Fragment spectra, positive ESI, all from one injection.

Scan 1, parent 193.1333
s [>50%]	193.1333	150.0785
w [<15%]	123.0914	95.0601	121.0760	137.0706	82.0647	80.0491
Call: C11H17N2O+; most likely C11H16N2O as [M+H]+. No structure assigned. Confidence 0.74. RT 5.0 min.
Peak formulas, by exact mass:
  193.1333 = precursor
  123.0914 = C7H11N2+
  121.0760 = C7H9N2+
  95.0601 = C5H7N2+
Structure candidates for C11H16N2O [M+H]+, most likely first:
  0.22 Le-pyrrolopyrazine B, CC(C)Cc1ncc2n(c1=O)CCC2
  0.08 Le-pyrrolopyrazine C, CCC(C)c1ncc2n(c1=O)CCC2
  0.70 none of these

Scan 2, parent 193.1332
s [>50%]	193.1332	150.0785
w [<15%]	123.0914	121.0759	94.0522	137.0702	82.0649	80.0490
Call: C11H17N2O+; most likely C11H16N2O as [M+H]+. No structure assigned. Confidence 0.74. RT 5.0 min.
Peak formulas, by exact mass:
  193.1332 = precursor
  137.0702 = C7H9N2O+
  123.0914 = C7H11N2+
  121.0759 = C7H9N2+
Structure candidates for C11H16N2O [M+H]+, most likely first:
  0.22 Le-pyrrolopyrazine B, CC(C)Cc1ncc2n(c1=O)CCC2
  0.08 Le-pyrrolopyrazine C, CCC(C)c1ncc2n(c1=O)CCC2
  0.70 none of these

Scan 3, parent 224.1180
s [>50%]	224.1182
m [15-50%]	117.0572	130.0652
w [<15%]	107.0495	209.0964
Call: Best ion formula, uncertain: C14H14N3+. Confidence 0.85. RT 6.8 min.
Peak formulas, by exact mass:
  224.1182 = precursor
  130.0652 = C9H8N+

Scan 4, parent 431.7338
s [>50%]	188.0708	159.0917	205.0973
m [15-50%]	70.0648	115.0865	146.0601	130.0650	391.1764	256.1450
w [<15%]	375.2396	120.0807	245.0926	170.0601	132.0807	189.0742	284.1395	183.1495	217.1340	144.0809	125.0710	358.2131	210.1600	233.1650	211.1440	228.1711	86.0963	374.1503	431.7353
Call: Low-mass fragments fit 115.0865 C5H11N2O+, 70.0648 C4H8N+. Possible markers: 70.0648 (proline immonium). No confident formula. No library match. RT 8.7 min.

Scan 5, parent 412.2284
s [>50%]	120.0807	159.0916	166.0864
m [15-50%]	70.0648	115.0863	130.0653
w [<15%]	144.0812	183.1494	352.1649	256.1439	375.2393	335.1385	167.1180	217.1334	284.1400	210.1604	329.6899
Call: Low-mass fragments fit 115.0863 C5H11N2O+, 70.0648 C4H8N+. Possible markers: 70.0648 (proline immonium). No confident formula. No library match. RT 8.7 min.

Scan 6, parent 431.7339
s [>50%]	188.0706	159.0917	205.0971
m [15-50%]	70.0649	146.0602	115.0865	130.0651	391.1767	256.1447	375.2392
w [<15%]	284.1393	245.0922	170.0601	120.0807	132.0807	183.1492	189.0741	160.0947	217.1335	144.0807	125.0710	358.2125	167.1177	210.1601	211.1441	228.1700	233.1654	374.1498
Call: Low-mass fragments fit 115.0865 C5H11N2O+, 70.0649 C4H8N+. Possible markers: 70.0649 (proline immonium). No confident formula. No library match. RT 8.7 min.

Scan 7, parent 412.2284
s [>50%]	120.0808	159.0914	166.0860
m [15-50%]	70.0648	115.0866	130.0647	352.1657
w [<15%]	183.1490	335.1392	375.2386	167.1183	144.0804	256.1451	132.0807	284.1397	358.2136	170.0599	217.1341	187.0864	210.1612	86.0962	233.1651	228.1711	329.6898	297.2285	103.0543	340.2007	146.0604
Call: Low-mass fragments fit 115.0866 C5H11N2O+, 86.0962 C5H12N+, 70.0648 C4H8N+. Possible markers: 70.0648 (proline immonium). No confident formula. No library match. RT 8.7 min.

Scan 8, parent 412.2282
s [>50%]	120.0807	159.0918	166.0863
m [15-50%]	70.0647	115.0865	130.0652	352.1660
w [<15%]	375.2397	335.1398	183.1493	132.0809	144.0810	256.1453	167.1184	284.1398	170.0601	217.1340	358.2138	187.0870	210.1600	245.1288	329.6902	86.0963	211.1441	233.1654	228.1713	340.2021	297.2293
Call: Low-mass fragments fit 115.0865 C5H11N2O+, 86.0963 C5H12N+, 70.0647 C4H8N+. Possible markers: 70.0647 (proline immonium). No confident formula. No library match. RT 8.7 min.

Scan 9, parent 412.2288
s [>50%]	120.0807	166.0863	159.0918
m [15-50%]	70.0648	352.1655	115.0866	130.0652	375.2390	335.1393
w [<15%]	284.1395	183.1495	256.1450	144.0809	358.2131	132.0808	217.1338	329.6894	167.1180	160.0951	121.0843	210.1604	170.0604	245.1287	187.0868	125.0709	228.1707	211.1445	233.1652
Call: Low-mass fragments fit 115.0866 C5H11N2O+, 70.0648 C4H8N+. Possible markers: 70.0648 (proline immonium). No confident formula. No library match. RT 8.8 min.

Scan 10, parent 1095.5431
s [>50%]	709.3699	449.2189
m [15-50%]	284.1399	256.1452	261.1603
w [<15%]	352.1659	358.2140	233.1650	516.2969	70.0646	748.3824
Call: C63H71N10O8+; most likely C63H70N10O8 as [M+H]+. No structure assigned. Confidence 0.75. RT 9.0 min.
Peak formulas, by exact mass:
  261.1603 = C15H21N2O2+
  233.1650 = C14H21N2O+
  70.0646 = C4H8N+

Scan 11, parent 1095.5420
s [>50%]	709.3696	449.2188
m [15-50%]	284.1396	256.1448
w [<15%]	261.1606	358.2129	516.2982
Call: C63H71N10O8+; most likely C63H70N10O8 as [M+H]+. No structure assigned. Confidence 0.75. RT 9.1 min.

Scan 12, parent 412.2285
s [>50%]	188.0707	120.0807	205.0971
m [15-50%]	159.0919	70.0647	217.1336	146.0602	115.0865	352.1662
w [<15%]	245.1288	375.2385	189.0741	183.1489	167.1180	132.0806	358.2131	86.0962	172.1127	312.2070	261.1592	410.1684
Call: Low-mass fragments fit 115.0865 C5H11N2O+, 70.0647 C4H8N+. Possible markers: 70.0647 (proline immonium). No confident formula. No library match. RT 9.2 min.

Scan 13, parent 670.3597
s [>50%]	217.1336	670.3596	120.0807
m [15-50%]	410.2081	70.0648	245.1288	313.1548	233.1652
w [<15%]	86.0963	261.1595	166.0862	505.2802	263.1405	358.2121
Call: [M+H]+ of C38H47N5O6; a weak lead is CC(C)CC(N)C(=O)NC(Cc1ccccc1)C(=O)N1CCCC1C(=O)NC(Cc1ccccc1)C(=O)NC(Cc1ccccc1)C(=O)O or something close to it. Likely class: Polypeptides. Confidence 0.53. RT 9.2 min.
Peak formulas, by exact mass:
  670.3596 = precursor
  261.1595 = C15H21N2O2+
  245.1288 = C14H17N2O2+
  233.1652 = C14H21N2O+
  217.1336 = C13H17N2O+
  166.0862 = C9H12NO2+
  120.0807 = C8H10N+
  86.0963 = C5H12N+
  70.0648 = C4H8N+
Structure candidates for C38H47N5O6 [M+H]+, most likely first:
  0.37 CC(C)CC(N)C(=O)NC(Cc1ccccc1)C(=O)N1CCCC1C(=O)NC(Cc1ccccc1)C(=O)NC(Cc1ccccc1)C(=O)O
  0.05 CCC(C)C(NC(=O)C(N)Cc1ccccc1)C(=O)N1CCCC1C(=O)NC(Cc1ccccc1)C(=O)NC(Cc1ccccc1)C(=O)O (in silico)
  0.03 CC(C)CC(NC(=O)C(N)Cc1ccccc1)C(=O)N1CCCC1C(=O)NC(Cc1ccccc1)C(=O)NC(Cc1ccccc1)C(=O)O (in silico)
  0.55 none of these

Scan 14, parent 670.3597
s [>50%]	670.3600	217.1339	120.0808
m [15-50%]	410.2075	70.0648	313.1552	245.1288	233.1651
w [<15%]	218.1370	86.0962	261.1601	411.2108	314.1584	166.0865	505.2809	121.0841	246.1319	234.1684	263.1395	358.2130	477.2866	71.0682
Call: [M+H]+ of C38H47N5O6; a weak lead is CC(C)CC(N)C(=O)NC(Cc1ccccc1)C(=O)N1CCCC1C(=O)NC(Cc1ccccc1)C(=O)NC(Cc1ccccc1)C(=O)O or something close to it. Likely class: Polypeptides. Confidence 0.53. RT 9.3 min.
Peak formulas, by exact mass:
  670.3600 = precursor
  261.1601 = C15H21N2O2+
  245.1288 = C14H17N2O2+
  233.1651 = C14H21N2O+
  217.1339 = C13H17N2O+
  166.0865 = C9H12NO2+
  120.0808 = C8H10N+
  86.0962 = C5H12N+
  70.0648 = C4H8N+
Structure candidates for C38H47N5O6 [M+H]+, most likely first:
  0.37 CC(C)CC(N)C(=O)NC(Cc1ccccc1)C(=O)N1CCCC1C(=O)NC(Cc1ccccc1)C(=O)NC(Cc1ccccc1)C(=O)O
  0.05 CCC(C)C(NC(=O)C(N)Cc1ccccc1)C(=O)N1CCCC1C(=O)NC(Cc1ccccc1)C(=O)NC(Cc1ccccc1)C(=O)O (in silico)
  0.03 CC(C)CC(NC(=O)C(N)Cc1ccccc1)C(=O)N1CCCC1C(=O)NC(Cc1ccccc1)C(=O)NC(Cc1ccccc1)C(=O)O (in silico)
  0.55 none of these

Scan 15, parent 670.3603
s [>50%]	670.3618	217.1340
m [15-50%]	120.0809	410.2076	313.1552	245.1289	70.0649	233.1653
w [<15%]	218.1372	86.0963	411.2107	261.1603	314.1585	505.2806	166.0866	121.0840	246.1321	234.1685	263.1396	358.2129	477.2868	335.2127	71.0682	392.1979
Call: [M+H]+ of C38H47N5O6; a weak lead is CC(C)CC(N)C(=O)NC(Cc1ccccc1)C(=O)N1CCCC1C(=O)NC(Cc1ccccc1)C(=O)NC(Cc1ccccc1)C(=O)O or something close to it. Likely class: Polypeptides. Confidence 0.52. RT 9.3 min.
Peak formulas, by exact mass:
  670.3618 = precursor
  263.1396 = C14H19N2O3+
  261.1603 = C15H21N2O2+
  245.1289 = C14H17N2O2+
  233.1653 = C14H21N2O+
  217.1340 = C13H17N2O+
  166.0866 = C9H12NO2+
  120.0809 = C8H10N+
  86.0963 = C5H12N+
  70.0649 = C4H8N+
Structure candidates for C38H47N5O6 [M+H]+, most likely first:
  0.37 CC(C)CC(N)C(=O)NC(Cc1ccccc1)C(=O)N1CCCC1C(=O)NC(Cc1ccccc1)C(=O)NC(Cc1ccccc1)C(=O)O
  0.05 CCC(C)C(NC(=O)C(N)Cc1ccccc1)C(=O)N1CCCC1C(=O)NC(Cc1ccccc1)C(=O)NC(Cc1ccccc1)C(=O)O (in silico)
  0.03 CC(C)CC(NC(=O)C(N)Cc1ccccc1)C(=O)N1CCCC1C(=O)NC(Cc1ccccc1)C(=O)NC(Cc1ccccc1)C(=O)O (in silico)
  0.55 none of these

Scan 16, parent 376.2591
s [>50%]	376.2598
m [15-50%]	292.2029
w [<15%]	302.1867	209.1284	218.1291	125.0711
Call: Likely CC(C)(C)C(=O)Nc1cc(NC(=O)C(C)(C)C)cc(NC(=O)C(C)(C)C)c1 (C21H33N3O3, [M+H]+). Likely class: Benzene and substituted derivatives. Confidence 0.72. RT 9.4 min.
Peak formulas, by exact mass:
  376.2598 = precursor
  302.1867 = C17H24N3O2+
  218.1291 = C12H16N3O+
  209.1284 = C11H17N2O2+
  125.0711 = C6H9N2O+
Structure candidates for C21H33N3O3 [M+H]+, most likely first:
  0.72 CC(C)(C)C(=O)Nc1cc(NC(=O)C(C)(C)C)cc(NC(=O)C(C)(C)C)c1
  0.28 none of these

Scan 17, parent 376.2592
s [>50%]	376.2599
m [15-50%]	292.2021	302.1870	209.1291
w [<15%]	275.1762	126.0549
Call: [M+H]+ of C21H33N3O3; best candidate, uncertain: CC(C)(C)C(=O)Nc1cc(NC(=O)C(C)(C)C)cc(NC(=O)C(C)(C)C)c1. Confidence 0.66. RT 9.5 min.
Peak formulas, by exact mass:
  376.2599 = precursor
  302.1870 = C17H24N3O2+
  292.2021 = C16H26N3O2+
  275.1762 = C16H23N2O2+
  209.1291 = C11H17N2O2+
  126.0549 = C6H8NO2+
Structure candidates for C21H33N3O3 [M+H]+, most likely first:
  0.66 CC(C)(C)C(=O)Nc1cc(NC(=O)C(C)(C)C)cc(NC(=O)C(C)(C)C)c1
  0.34 none of these

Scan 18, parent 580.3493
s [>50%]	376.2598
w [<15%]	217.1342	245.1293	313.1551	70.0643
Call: Tentative formulas, best first: C28H56NO7P2+ (100% of fragment height). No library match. RT 9.5 min.

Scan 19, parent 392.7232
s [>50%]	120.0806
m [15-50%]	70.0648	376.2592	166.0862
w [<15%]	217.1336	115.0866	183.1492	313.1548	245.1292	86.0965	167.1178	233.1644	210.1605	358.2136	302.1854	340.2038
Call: Low-mass fragments fit 115.0866 C5H11N2O+, 70.0648 C4H8N+. Possible markers: 70.0648 (proline immonium). No confident formula. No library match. RT 9.6 min.

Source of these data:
Acquired on: impact II
Sample: treatment: vehicle (DMSO); time: 48 h; medium: SCFM2; extract: ethyl acetate liquid-liquid; run type: medium control
Data set: Burkholderia trimethoprim SCFM2vsLB
Keywords: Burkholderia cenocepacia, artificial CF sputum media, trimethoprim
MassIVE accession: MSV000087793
